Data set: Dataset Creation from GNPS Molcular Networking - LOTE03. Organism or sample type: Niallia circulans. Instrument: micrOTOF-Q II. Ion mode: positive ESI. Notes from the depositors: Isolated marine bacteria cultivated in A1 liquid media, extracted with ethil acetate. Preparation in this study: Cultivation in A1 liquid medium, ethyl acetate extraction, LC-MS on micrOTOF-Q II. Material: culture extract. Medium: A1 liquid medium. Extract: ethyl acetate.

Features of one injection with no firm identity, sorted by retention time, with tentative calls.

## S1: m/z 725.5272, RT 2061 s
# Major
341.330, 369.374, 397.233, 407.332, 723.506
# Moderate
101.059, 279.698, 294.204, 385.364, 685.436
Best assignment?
No annotation.

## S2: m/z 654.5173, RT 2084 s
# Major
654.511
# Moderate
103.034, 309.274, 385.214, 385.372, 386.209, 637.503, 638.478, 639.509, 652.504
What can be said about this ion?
No annotation.

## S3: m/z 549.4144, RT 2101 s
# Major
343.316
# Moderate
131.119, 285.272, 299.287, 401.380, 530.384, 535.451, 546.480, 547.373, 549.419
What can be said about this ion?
Low-mass fragments fit 131.119 C6H15N2O+.

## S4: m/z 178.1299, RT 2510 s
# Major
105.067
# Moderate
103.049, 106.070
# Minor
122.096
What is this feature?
No annotation.
